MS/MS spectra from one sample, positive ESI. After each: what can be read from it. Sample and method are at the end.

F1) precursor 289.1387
strong (>30%): 86.098 [C5H12N+] 132.103 [C6H14NO2+] 201.125 [C9H17N2O3+ (C3H4O3 lost)]
medium (5-30%): 247.132 [C10H19N2O5+ (C2H2O lost)] 158.046 [C6H8NO4+] 243.136 [C11H19N2O4+ (CH2O2 lost)] 130.050 [C5H8NO3+] 88.041 85.028 225.124 [C11H17N2O3+ (CH2O2 + H2O lost)] 231.094 271.129 144.105 133.106 272.131 184.096 155.117
weak (<5%): 124.078 271.180 244.089 99.007 138.091 269.132 184.168 149.100 117.047 270.068 202.978 141.056 225.022 121.053 183.118
Call: The ion is C12H21N2O6+. This scan alone may not settle the call. Estimated probability 0.92. RT 3.6 min.

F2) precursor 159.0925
strong (>30%): 159.093 [C10H11N2+ (precursor)]
medium (5-30%): 132.082 [C9H10N+ (HCN lost)] 142.067 [C10H8N+ (NH3 lost)] 130.068 128.952
weak (<5%): 133.085 117.063 113.963 157.079 87.947 131.058 146.961 98.970 116.939 115.097 143.072 77.008 140.049 123.084 97.970 116.054 117.039 141.964 115.053 144.036
Call: Tentative composition C10H11N2+. Possibly formed in the source. Estimated probability 0.57. RT 3.9 min.

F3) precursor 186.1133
strong (>30%): 186.114 [C9H16NO3+ (precursor)] 140.108 [C8H14NO+ (CH2O2 lost)]
medium (5-30%): 146.057 122.097 [C8H12N+ (CH2O2 + H2O lost)] 145.930 163.119 112.110 141.113 171.110 98.064 148.982 123.118 80.051 145.110 153.094 167.108 174.079 99.968 84.044 [C4H6NO+] 128.953 116.945 117.069
weak (<5%): 143.071 [C7H11O3+ (C2H5N lost)] 139.097 160.079 177.084 157.990 127.091 95.054 128.111 169.088 113.955 127.949 157.034 102.895 98.092
Call: Tentative composition C9H16NO3+. Estimated probability 0.80. RT 4.0 min.

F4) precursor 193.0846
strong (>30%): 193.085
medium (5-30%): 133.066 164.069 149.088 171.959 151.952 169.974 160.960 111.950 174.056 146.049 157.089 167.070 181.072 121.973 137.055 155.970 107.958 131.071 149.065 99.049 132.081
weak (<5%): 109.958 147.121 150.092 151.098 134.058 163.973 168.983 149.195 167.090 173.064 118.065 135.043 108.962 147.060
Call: Likely inorganic or metal-containing ion. This scan alone may not settle the call. Estimated probability 0.78. RT 3.8 min.

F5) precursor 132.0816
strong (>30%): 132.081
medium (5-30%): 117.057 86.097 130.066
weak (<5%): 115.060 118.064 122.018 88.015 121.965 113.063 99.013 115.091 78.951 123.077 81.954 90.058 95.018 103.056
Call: Tentative composition C9H10N+. Possibly formed in the source. RT 3.9 min.

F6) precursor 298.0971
strong (>30%): 136.063 [C5H6N5+]
medium (5-30%): 298.096 [C11H16N5O3S+ (precursor)]
weak (<5%): 137.065 119.036
Call: Tentatively 5'-methylthioadenosine, CSCC1OC(n2cnc3c(N)ncnc32)C(O)C1O or a related isomer (C11H15N5O3S, [M+H]+). Estimated probability 0.61. RT 3.7 min.
Structure candidates for C11H15N5O3S [M+H]+, most likely first: 5'-methylthioadenosine, CSCC1OC(n2cnc3c(N)ncnc32)C(O)C1O: 0.35; none of these: 0.65

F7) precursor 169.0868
strong (>30%): 109.066 [C7H9O+ (C2H4O2 lost)] 169.087 [C9H13O3+ (precursor)] 137.062 [C8H9O2+ (CH4O lost)]
medium (5-30%): 125.097 [C8H13O+ (CO2 lost)] 111.044 [C6H7O2+ (C3H6O lost)] 151.070 95.050 [C6H7O+ (C3H6O2 lost)] 113.066 125.068 153.090 81.032 81.070 [C6H9+ (C3H4O3 lost)] 103.939 126.031 138.066 127.076 [C7H11O2+ (C2H2O lost)] 123.120 116.944 109.094 136.065 150.100 84.064 141.092 [C8H13O2+ (CO lost)] 93.071 [C7H9+ (C2H4O3 lost)]
weak (<5%): 121.911 123.078
Call: Tentative composition C9H13O3+. Estimated probability 0.85. RT 3.7 min.
Structure candidates for C9H12O3 [M+H]+, most likely first: 2,6-Dimethoxy-4-methylphenol, COc1cc(C)cc(OC)c1O: 0.07; methyl 5-oxaspiro[3.4]oct-7-ene-8-carboxylate, COC(=O)C1=CCOC12CCC2: 0.03; none of these: 0.90

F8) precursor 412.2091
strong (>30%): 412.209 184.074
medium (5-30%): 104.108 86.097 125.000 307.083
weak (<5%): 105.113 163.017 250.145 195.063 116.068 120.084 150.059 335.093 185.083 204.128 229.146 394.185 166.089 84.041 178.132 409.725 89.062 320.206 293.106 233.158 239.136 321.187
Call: By mass alone: 104.108 C5H14NO+, 86.097 C5H12N+. RT 4.0 min.

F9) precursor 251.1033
strong (>30%): 146.061 [C9H8NO+] 158.046 [C6H8NO4+ (C6H7N lost)] 174.058 94.067 251.100
medium (5-30%): 130.050 [C5H8NO3+] 192.067 [C10H10NO3+ (C2H5NO lost)] 233.095 [C12H13N2O3+ (H2O lost)] 88.039 [C3H6NO2+] 175.059 163.087 193.067 132.049 191.080 118.067 [C8H8N+] 136.078 210.091 209.090 120.045 [C7H6NO+] 183.101 182.083 [C9H12NO3+ (C3H3NO lost)] 203.083 [C11H11N2O2+ (CH4O2 lost)] 235.121 106.035 140.023 164.074 84.047 116.036 [C4H6NO3+] 122.068 138.067 159.035 212.083 224.988
weak (<5%): 99.010 148.067 206.113
Call: Tentatively 2-acetamido-4-(2-aminophenyl)-4-oxobutanoic acid, CC(=O)NC(CC(=O)c1ccccc1N)C(=O)O or a related isomer (C12H14N2O4, [M+H]+). This scan alone may not settle the call. Estimated probability 0.52. RT 3.8 min.
Structure candidates for C12H14N2O4 [M+H]+, most likely first: 2-acetamido-4-(2-aminophenyl)-4-oxobutanoic acid, CC(=O)NC(CC(=O)c1ccccc1N)C(=O)O: 0.31; none of these: 0.69

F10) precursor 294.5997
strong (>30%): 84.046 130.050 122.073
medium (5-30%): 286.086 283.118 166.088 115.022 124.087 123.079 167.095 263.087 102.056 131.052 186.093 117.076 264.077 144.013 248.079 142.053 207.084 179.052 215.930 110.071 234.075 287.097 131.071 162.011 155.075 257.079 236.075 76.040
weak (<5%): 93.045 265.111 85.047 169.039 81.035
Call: By mass alone: 84.046 C4H6NO+, 76.040 C2H6NO2+. RT 3.8 min.

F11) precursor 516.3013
strong (>30%): 499.274 [C26H43O7S+ (NH3 lost)] 516.302 [C26H46NO7S+ (precursor)]
medium (5-30%): 500.278 89.060 133.088 99.046 [C5H7O2+] 261.134 305.156 111.045 [C6H7O2+]
weak (<5%): 501.278 87.044 [C4H7O2+] 411.217 177.112 155.069 131.075 181.081
Call: Tentative composition C26H46NO7S+. This scan alone may not settle the call. Estimated probability 0.64. RT 4.0 min.

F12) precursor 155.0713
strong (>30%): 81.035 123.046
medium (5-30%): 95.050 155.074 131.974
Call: Losses from the precursor: CH4O to 123.046, C2H4O2 to 95.050. By mass alone: 123.046 C7H7O2+, 95.050 C6H7O+. RT 3.6 min.

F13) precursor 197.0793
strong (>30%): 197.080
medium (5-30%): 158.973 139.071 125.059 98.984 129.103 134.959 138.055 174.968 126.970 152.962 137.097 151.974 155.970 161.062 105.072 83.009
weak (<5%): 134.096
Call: Unassigned. RT 3.9 min.

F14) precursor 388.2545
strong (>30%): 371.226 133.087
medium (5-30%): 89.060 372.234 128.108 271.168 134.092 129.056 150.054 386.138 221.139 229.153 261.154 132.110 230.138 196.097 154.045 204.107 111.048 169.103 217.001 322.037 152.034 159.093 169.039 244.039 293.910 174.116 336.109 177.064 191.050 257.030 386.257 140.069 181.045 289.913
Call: The ion is C16H38NO9+. This scan alone may not settle the call. RT 3.8 min.

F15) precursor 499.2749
strong (>30%): 499.276 [C22H43O12+ (precursor)] 89.061 [C4H9O2+] 133.087 [C6H13O3+]
medium (5-30%): 87.046 99.046 111.044 [C6H7O2+] 155.070 177.115 305.160 195.124 [C8H19O5+] 261.134 [C12H21O6+] 411.225 [C18H35O10+ (C4H8O2 lost)] 349.187 [C16H29O8+] 287.150 151.098 [C6H15O4+] 455.249 393.215 [C18H33O9+] 195.105 125.060 [C7H9O2+] 239.152 [C10H23O6+]
weak (<5%): 199.099 173.079 131.071 [C6H11O3+] 126.024 83.051 427.122 279.135 127.075 175.105 210.991 190.061 153.061 318.074 113.059 165.090 247.105
Call: Tentative composition C22H43O12+. Estimated probability 0.80. RT 4.0 min.
Structure candidates for C22H42O12 [M+H]+, most likely first: O=C(CCCCC(=O)OCCOCCOCCOCCO)OCCOCCOCCOCCO: 0.14; CC(=O)OCCOCCOCCOCCOCCOCCOCCOCCOCCOC(C)=O: 0.07; O=C(O)CCCCC(=O)OCCOCCOCCOCCOCCOCCOCCOCCO: 0.07; OCCOCCOCCOCCOC1COC2C(OCCOCCOCCOCCO)COC12: 0.05; none of these: 0.67

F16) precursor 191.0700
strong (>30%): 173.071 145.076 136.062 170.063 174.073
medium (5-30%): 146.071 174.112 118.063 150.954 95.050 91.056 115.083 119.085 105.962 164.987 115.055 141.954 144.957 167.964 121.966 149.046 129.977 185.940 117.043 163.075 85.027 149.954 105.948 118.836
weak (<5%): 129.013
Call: Likely inorganic or metal-containing ion. This scan alone may not settle the call. Estimated probability 0.67. RT 3.7 min.

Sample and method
Organism: Mus musculus
MS platform: maXis 4G
Preparation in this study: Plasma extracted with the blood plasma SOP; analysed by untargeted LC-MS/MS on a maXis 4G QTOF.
Sample metadata: group: germ-free mouse
Data set: Nobel twin study blood plasma
